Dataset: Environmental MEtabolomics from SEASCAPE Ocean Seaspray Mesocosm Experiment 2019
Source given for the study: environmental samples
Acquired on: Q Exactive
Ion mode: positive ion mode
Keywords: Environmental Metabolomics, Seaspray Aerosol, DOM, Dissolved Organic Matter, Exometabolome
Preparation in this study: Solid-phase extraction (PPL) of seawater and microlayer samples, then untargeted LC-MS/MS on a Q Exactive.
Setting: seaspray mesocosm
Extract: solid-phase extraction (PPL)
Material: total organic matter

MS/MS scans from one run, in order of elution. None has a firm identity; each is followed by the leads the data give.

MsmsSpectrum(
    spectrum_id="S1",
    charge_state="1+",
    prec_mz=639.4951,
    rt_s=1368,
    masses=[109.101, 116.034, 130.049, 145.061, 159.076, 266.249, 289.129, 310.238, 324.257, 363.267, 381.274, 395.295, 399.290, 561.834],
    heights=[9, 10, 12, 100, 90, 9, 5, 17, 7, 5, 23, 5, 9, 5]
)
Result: [M+H]+ of C36H66N2O7; a weak lead is CC(C)CCCCCCCC=CCCC(=O)OC(CCCCCCCCCCC(C)C)CC(=O)NCC(=O)NC(CO)C(=O)O or something close to it. A better scan would help confirm this. (p = 0.50).
Structure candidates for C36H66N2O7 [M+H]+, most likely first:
  CC(C)CCCCCCCC=CCCC(=O)OC(CCCCCCCCCCC(C)C)CC(=O)NCC(=O)NC(CO)C(=O)O 36%
  CCCCCC=CCCCCCCCC(=O)OC(CCCCCCCC)CCCCCCC(=O)NCC(=O)NC(CO)C(=O)O 10%
  other 54%
Fragment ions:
  109.101: C8H13+
  116.034: C4H6NO3+
  130.049: C5H8NO3+
  145.061: C5H9N2O3+
  159.076: C6H11N2O3+
  289.129: C13H21O7+
  310.238: C18H32NO3+
  381.274: C21H37N2O4+

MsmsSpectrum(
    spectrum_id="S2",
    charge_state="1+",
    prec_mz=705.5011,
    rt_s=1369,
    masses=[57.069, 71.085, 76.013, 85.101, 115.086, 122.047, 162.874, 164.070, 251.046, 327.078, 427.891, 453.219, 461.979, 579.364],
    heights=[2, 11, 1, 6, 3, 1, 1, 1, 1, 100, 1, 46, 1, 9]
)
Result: Best ion formula, uncertain: C45H70O4P+. Class: Organic phosphoric acids and derivatives. (p = 0.67).
Structure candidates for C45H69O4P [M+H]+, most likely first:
  tris(2-nonylphenyl) phosphate, CCCCCCCCCc1ccccc1OP(=O)(Oc1ccccc1CCCCCCCCC)Oc1ccccc1CCCCCCCCC 9%
  tris[2-(7-methyloctyl)phenyl] phosphate, CC(C)CCCCCCc1ccccc1OP(=O)(Oc1ccccc1CCCCCCC(C)C)Oc1ccccc1CCCCCCC(C)C 7%
  tris(4-nonylphenyl) phosphate, CCCCCCCCCc1ccc(OP(=O)(Oc2ccc(CCCCCCCCC)cc2)Oc2ccc(CCCCCCCCC)cc2)cc1 7%
  CCCCCCC(C)(C)c1ccc(OP(=O)(Oc2ccc(C(C)(C)CCCCCC)cc2)Oc2ccc(C(C)(C)CCCCCC)cc2)cc1 (in silico) 4%
  other 73%
Fragment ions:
  71.085: C5H11+
  85.101: C6H13+
  327.078: C18H16O4P+
  453.219: C27H34O4P+

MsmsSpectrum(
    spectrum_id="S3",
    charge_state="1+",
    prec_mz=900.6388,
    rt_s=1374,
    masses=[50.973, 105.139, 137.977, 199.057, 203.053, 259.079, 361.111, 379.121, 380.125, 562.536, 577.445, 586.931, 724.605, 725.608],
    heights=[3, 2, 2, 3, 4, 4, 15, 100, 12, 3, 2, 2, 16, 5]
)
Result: Likely the lipid Hex2Cer 35:0;O2 (C47H91NO13, [M+Na]+). Another ion of the same compound would help confirm this. (p = 0.76).
Fragment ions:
  361.111: C13H22NaO10+
  379.121: C13H24NaO11+
  724.605: C41H83NNaO7+

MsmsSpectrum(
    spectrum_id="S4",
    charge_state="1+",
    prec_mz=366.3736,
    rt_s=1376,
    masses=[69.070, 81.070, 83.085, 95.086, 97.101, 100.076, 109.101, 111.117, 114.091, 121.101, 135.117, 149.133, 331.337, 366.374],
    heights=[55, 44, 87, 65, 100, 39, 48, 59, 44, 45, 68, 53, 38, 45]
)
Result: A weak lead: FA 24:1 amide, C24H47NO, [M+H]+. (p = 0.53).
Fragment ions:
  69.070: C5H9+
  81.070: C6H9+
  83.085: C6H11+
  95.086: C7H11+
  97.101: C7H13+
  100.076: C5H10NO+
  109.101: C8H13+
  111.117: C8H15+
  114.091: C6H12NO+
  121.101: C9H13+
  135.117: C10H15+
  149.133: C11H17+
  331.337: C24H43+
  366.374: C24H48NO+ precursor

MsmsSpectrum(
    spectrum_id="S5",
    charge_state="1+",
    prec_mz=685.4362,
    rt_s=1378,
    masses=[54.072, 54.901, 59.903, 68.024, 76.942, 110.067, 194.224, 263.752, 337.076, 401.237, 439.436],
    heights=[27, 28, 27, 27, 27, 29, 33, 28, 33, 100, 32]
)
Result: The ion is C42H63NaO4P+. Another ion of the same compound would help confirm this.

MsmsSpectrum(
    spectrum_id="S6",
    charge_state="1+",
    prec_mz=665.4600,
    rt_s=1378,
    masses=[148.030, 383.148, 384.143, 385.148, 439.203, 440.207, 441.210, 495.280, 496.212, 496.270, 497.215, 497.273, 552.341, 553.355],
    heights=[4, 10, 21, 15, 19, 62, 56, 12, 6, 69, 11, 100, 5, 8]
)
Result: The ion is C42H64O4P+. The selected precursor is its M+2 isotope peak.

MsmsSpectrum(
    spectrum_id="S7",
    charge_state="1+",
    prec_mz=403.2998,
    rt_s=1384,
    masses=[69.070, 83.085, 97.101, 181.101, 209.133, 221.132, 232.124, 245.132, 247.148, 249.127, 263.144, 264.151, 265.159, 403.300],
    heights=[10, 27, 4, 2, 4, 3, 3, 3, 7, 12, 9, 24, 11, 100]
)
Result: Ranked ion formulas (unconfirmed): C29H39O+, score 0.77. If C29H39O+: peaks explained: 265.159 C19H21O+, 263.144 C19H19O+, 249.127 C18H17O+, 247.148 C19H19+, 245.132 C19H17+, 221.132 C17H17+, 209.133 C16H17+, 181.101 C14H13+, 97.101 C7H13+, 83.085 C6H11+, 69.070 C5H9+.

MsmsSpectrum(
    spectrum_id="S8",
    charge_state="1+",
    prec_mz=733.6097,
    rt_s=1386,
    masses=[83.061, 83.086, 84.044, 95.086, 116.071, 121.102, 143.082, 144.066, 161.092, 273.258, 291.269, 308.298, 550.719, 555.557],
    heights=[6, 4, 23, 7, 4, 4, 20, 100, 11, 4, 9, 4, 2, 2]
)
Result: Ranked ion formulas (unconfirmed): C44H81N2O6+, score 0.16. By mass alone: 161.092 C6H13N2O3+, 144.066 C6H10NO3+, 143.082 C6H11N2O2+, 95.086 C7H11+, 84.044 C4H6NO+, 83.061 C4H7N2+.

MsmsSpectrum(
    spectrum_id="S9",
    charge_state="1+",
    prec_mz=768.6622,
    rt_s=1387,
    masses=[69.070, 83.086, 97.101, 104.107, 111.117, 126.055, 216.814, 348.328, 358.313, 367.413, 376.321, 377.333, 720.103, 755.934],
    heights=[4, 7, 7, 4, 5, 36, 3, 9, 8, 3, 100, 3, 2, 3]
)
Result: By mass alone: 126.055 C6H8NO2+, 111.117 C8H15+, 97.101 C7H13+, 83.086 C6H11+.

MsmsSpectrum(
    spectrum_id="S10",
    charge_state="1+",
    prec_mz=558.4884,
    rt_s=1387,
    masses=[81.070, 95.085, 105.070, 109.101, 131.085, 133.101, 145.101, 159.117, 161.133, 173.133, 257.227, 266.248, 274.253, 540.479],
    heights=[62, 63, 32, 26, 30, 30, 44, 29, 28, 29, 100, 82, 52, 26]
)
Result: A weak lead: Cer 36:5;O2, C36H63NO3, [M+H]+. (p = 0.67).
Fragment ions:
  81.070: C6H9+
  95.085: C7H11+
  105.070: C8H9+
  109.101: C8H13+
  131.085: C10H11+
  133.101: C10H13+
  145.101: C11H13+
  159.117: C12H15+
  161.133: C12H17+
  173.133: C13H17+
  257.227: C19H29+
  266.248: C17H32NO+
  274.253: C19H32N+
  540.479: C36H62NO2+

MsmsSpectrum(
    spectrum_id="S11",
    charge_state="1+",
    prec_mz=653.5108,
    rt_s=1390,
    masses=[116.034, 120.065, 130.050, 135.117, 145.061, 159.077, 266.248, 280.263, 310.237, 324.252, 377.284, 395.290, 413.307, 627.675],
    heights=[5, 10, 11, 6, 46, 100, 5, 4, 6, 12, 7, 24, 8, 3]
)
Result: Best ion formula, uncertain: C37H69N2O7+. Another ion of the same compound would help confirm this. (p = 0.70).
Fragment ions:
  116.034: C4H6NO3+
  120.065: C4H10NO3+
  130.050: C5H8NO3+
  135.117: C10H15+
  145.061: C5H9N2O3+
  159.077: C6H11N2O3+
  266.248: C17H32NO+
  310.237: C18H32NO3+
  324.252: C19H34NO3+
  395.290: C22H39N2O4+

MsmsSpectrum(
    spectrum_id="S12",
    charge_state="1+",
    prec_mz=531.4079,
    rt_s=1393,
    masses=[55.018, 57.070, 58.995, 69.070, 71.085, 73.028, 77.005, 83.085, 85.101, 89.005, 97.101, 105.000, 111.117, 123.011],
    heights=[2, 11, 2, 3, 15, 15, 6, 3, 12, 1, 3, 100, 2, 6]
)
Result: Likely CCCCCCCCCCCCOC(=O)CCSCCC(=O)OCCCCCCC(O)CCCCC or a close isomer (C30H58O5S, [M+H]+). Class: Carboxylic acids and derivatives. (p = 0.87).
Structure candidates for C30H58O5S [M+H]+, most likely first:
  Didodecyl 3,3'-sulphinylbispropionate, CCCCCCCCCCCCOC(=O)CC[S+]([O-])CCC(=O)OCCCCCCCCCCCC 30%
  CCCCCCCCCCCCOC(=O)CCSCCC(=O)OCCCCCCC(O)CCCCC 5%
  CCCCCCCCCCCCOC(=O)CCSCC(O)C(=O)OCCCCCCCCCCCC 4%
  CC(C)CCCCCCCCCOC(=O)CC[S+]([O-])CCC(=O)OCCCCCCCCCC(C)C (in silico) 3%
  CCCCCCCCCCCCOC(=O)CCSCCC(=O)OCCCCCCCCCCCCO (in silico) 3%
  other 55%
Fragment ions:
  57.070: C4H9+
  71.085: C5H11+
  73.028: C3H5O2+
  77.005: C2H5OS+
  85.101: C6H13+
  105.000: C3H5O2S+
  123.011: C3H7O3S+

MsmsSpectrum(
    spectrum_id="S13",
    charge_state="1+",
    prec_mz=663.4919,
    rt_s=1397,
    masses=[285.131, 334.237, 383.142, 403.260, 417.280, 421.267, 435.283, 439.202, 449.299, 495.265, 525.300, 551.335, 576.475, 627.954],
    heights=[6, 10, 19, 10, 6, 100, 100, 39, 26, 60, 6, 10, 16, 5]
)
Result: [M+Na]+ of C36H68N2O7; a weak lead is Topostin D (D640), CCCCCCCCCCCCCC(CC(=O)NCC(=O)NC(CO)C(=O)O)OC(=O)CCCCCCCCCCCC(C)C or something close to it. Class: Carboxylic acids and derivatives. (p = 0.52).
Structure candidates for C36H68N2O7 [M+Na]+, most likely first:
  CC(C)CCCCCCCCCCCC(=O)OC(CCCCCCCCCCC(C)C)CC(=O)NCC(=O)NC(CO)C(=O)O 30%
  Topostin D (D640), CCCCCCCCCCCCCC(CC(=O)NCC(=O)NC(CO)C(=O)O)OC(=O)CCCCCCCCCCCC(C)C 7%
  NAGlySer 15:0/16:0, CCCCCCCCCCCCCCC(=O)OC(CCCCCCCC)CCCCCCC(=O)NCC(=O)NC(CO)C(=O)O 5%
  CC(C)CCCCCCCCCCCC(CC(=O)NCC(=O)NC(CO)C(=O)O)OC(=O)CCCCCCCCCCC(C)C (in silico) 4%
  other 54%
Fragment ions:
  285.131: C12H22NaO6+
  334.237: C20H32NO3+
  421.267: C21H38N2NaO5+
  435.283: C22H40N2NaO5+
  449.299: C23H42N2NaO5+
  576.475: C36H64O5+•

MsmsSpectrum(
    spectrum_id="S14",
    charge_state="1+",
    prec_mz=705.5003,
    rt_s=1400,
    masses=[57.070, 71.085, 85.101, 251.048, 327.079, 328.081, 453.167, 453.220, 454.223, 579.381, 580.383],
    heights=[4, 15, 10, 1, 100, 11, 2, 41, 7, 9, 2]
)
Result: Best ion formula, uncertain: C45H70O4P+. Class: Organic phosphoric acids and derivatives. (p = 0.67).
Structure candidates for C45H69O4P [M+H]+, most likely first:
  tris(2-nonylphenyl) phosphate, CCCCCCCCCc1ccccc1OP(=O)(Oc1ccccc1CCCCCCCCC)Oc1ccccc1CCCCCCCCC 9%
  tris[2-(7-methyloctyl)phenyl] phosphate, CC(C)CCCCCCc1ccccc1OP(=O)(Oc1ccccc1CCCCCCC(C)C)Oc1ccccc1CCCCCCC(C)C 7%
  tris(4-nonylphenyl) phosphate, CCCCCCCCCc1ccc(OP(=O)(Oc2ccc(CCCCCCCCC)cc2)Oc2ccc(CCCCCCCCC)cc2)cc1 7%
  CCCCCCC(C)(C)c1ccc(OP(=O)(Oc2ccc(C(C)(C)CCCCCC)cc2)Oc2ccc(C(C)(C)CCCCCC)cc2)cc1 (in silico) 4%
  other 73%
Fragment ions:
  57.070: C4H9+
  71.085: C5H11+
  85.101: C6H13+
  327.079: C18H16O4P+
  453.220: C27H34O4P+

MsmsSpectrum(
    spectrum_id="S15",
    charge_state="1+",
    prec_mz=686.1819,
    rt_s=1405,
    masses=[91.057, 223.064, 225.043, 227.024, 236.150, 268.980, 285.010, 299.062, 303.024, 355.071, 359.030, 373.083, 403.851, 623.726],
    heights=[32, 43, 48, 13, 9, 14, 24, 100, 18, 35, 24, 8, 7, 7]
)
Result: Reads as siloxane background ion. (p = 0.95)

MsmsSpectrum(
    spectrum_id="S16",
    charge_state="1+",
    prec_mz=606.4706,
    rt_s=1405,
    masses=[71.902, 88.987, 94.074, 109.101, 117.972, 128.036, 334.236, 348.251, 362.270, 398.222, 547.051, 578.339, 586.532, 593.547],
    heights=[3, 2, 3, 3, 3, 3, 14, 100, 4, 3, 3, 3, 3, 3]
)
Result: Best ion formula, uncertain: C34H65NNaO6+. Another ion of the same compound would help confirm this. (p = 0.85).
Fragment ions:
  348.251: C19H35NNaO3+

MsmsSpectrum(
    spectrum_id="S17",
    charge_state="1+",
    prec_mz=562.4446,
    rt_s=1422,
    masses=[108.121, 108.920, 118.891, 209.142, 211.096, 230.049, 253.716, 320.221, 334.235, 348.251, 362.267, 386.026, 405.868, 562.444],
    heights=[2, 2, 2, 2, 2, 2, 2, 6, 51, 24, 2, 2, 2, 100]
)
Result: Ion C32H61NNaO5+, likely [M+Na]+ of C32H61NO5; structure open. A better scan would help confirm this. (p = 0.77).
Structure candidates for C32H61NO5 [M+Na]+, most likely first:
  2-(8-pentadecanoyloxypentadecanoylamino)acetic acid, CCCCCCCCCCCCCCC(=O)OC(CCCCCCC)CCCCCCC(=O)NCC(=O)O 8%
  2-(8-tetradecanoyloxyhexadecanoylamino)acetic acid, CCCCCCCCCCCCCC(=O)OC(CCCCCCCC)CCCCCCC(=O)NCC(=O)O 5%
  CC(C)CCCCCCCCCCCC(=O)OC(CCCCCCCCCC(C)C)CC(=O)NCC(=O)O 5%
  CC(C)CCCCCCCCCCCC(CC(=O)NCC(=O)O)OC(=O)CCCCCCCCCC(C)C (in silico) 3%
  other 79%
Fragment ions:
  334.235: C18H33NNaO3+
  348.251: C19H35NNaO3+
  562.444: C32H61NNaO5+ precursor

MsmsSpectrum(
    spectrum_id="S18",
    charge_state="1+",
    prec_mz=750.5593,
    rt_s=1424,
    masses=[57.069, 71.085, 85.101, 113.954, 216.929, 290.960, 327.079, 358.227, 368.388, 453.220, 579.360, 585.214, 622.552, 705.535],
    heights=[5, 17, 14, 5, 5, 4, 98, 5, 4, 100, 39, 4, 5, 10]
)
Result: By mass alone: 85.101 C6H13+, 71.085 C5H11+.

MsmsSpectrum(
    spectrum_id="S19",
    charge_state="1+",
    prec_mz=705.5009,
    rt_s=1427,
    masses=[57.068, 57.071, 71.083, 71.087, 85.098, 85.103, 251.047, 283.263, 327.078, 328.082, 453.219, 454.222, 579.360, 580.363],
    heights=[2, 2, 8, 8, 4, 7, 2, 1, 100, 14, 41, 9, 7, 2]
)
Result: Best ion formula, uncertain: C45H70O4P+. Class: Organic phosphoric acids and derivatives. (p = 0.67).
Structure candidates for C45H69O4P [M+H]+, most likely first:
  tris(2-nonylphenyl) phosphate, CCCCCCCCCc1ccccc1OP(=O)(Oc1ccccc1CCCCCCCCC)Oc1ccccc1CCCCCCCCC 9%
  tris[2-(7-methyloctyl)phenyl] phosphate, CC(C)CCCCCCc1ccccc1OP(=O)(Oc1ccccc1CCCCCCC(C)C)Oc1ccccc1CCCCCCC(C)C 7%
  tris(4-nonylphenyl) phosphate, CCCCCCCCCc1ccc(OP(=O)(Oc2ccc(CCCCCCCCC)cc2)Oc2ccc(CCCCCCCCC)cc2)cc1 7%
  CCCCCCC(C)(C)c1ccc(OP(=O)(Oc2ccc(C(C)(C)CCCCCC)cc2)Oc2ccc(C(C)(C)CCCCCC)cc2)cc1 (in silico) 4%
  other 73%
Fragment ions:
  327.078: C18H16O4P+
  453.219: C27H34O4P+
  579.360: C36H52O4P+

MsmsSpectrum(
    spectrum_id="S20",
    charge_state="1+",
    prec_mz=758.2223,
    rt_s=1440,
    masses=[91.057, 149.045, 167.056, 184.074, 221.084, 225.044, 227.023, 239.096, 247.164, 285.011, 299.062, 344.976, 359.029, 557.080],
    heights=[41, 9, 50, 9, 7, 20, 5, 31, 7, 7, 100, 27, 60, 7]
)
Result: Reads as siloxane background ion. (p = 0.95)

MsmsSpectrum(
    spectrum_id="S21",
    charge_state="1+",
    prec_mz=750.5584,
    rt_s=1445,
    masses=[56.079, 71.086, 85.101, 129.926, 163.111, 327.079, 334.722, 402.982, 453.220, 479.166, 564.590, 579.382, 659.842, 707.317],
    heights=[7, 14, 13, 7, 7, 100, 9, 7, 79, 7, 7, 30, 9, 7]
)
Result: By mass alone: 85.101 C6H13+, 71.086 C5H11+.

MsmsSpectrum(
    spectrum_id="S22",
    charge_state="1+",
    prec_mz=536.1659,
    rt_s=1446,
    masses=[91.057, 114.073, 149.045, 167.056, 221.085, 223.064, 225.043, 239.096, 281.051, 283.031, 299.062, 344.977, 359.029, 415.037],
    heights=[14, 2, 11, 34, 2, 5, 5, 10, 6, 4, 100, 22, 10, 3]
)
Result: Reads as siloxane background ion. (p = 0.95)

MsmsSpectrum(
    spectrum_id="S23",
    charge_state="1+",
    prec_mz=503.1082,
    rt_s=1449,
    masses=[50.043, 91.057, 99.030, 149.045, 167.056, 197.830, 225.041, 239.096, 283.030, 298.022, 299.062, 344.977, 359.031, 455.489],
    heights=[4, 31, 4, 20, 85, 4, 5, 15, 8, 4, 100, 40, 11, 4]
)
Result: Reads as siloxane background ion. (p = 0.95)

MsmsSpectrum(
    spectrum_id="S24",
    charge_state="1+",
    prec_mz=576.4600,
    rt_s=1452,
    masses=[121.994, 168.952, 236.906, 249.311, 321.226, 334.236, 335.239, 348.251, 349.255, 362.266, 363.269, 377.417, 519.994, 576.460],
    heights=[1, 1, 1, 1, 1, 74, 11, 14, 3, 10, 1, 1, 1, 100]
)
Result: Ion C33H63NNaO5+, likely [M+Na]+ of C33H63NO5; structure open. Class: Carboxylic acids and derivatives. A better scan would help confirm this. (p = 0.90).
Structure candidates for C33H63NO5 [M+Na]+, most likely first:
  CC(C)CCCCCCCCCCCC(CC(=O)NCC(=O)O)OC(=O)CCCCCCCCCCC(C)C 15%
  2-(9-tetradecanoyloxyheptadecanoylamino)acetic acid, CCCCCCCCCCCCCC(=O)OC(CCCCCCCC)CCCCCCCC(=O)NCC(=O)O 7%
  CCCCCCCCCCCCCC(=O)OC(CCCCCCCCCCCC(C)C)CC(=O)NCC(=O)O 3%
  other 75%
Fragment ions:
  334.236: C18H33NNaO3+
  348.251: C19H35NNaO3+
  362.266: C20H37NNaO3+
  576.460: C33H63NNaO5+ precursor

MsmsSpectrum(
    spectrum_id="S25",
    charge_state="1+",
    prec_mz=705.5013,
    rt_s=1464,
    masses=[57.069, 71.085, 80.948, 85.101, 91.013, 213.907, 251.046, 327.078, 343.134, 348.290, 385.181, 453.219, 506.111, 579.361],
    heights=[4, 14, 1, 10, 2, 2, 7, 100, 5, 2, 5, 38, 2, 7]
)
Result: Best ion formula, uncertain: C45H70O4P+. Class: Organic phosphoric acids and derivatives. (p = 0.67).
Structure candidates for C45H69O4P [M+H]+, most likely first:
  tris(2-nonylphenyl) phosphate, CCCCCCCCCc1ccccc1OP(=O)(Oc1ccccc1CCCCCCCCC)Oc1ccccc1CCCCCCCCC 9%
  tris[2-(7-methyloctyl)phenyl] phosphate, CC(C)CCCCCCc1ccccc1OP(=O)(Oc1ccccc1CCCCCCC(C)C)Oc1ccccc1CCCCCCC(C)C 7%
  tris(4-nonylphenyl) phosphate, CCCCCCCCCc1ccc(OP(=O)(Oc2ccc(CCCCCCCCC)cc2)Oc2ccc(CCCCCCCCC)cc2)cc1 7%
  CCCCCCC(C)(C)c1ccc(OP(=O)(Oc2ccc(C(C)(C)CCCCCC)cc2)Oc2ccc(C(C)(C)CCCCCC)cc2)cc1 (in silico) 4%
  other 73%
Fragment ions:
  57.069: C4H9+
  71.085: C5H11+
  85.101: C6H13+
  251.046: C12H12O4P+
  327.078: C18H16O4P+
  453.219: C27H34O4P+

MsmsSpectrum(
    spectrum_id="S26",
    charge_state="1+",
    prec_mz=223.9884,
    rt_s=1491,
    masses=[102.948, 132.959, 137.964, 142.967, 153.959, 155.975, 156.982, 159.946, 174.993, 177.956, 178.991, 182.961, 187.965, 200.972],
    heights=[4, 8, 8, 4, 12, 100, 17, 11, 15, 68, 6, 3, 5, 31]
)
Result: Reads as inorganic or metal-containing ion. (p = 0.80)

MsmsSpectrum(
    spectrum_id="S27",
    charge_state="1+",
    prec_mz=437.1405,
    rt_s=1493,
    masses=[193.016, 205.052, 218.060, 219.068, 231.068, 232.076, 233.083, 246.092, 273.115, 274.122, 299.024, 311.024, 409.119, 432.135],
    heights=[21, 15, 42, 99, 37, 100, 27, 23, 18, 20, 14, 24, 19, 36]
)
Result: Ranked ion formulas (unconfirmed): C20H26ClN4O3S+, score 0.10.

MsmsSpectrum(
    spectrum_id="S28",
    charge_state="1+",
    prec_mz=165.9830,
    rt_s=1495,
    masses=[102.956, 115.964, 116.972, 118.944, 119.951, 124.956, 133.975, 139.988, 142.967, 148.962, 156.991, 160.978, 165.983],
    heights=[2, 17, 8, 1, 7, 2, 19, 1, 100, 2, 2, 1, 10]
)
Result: Reads as inorganic or metal-containing ion. (p = 0.80)

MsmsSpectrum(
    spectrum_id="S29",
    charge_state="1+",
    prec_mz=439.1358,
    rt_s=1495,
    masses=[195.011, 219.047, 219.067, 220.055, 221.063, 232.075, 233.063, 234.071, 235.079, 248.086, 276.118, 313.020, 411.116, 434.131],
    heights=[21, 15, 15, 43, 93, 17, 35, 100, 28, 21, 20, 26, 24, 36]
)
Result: Likely calcium adduct ion: CaC16H28N2O8Na+. (p = 0.50)
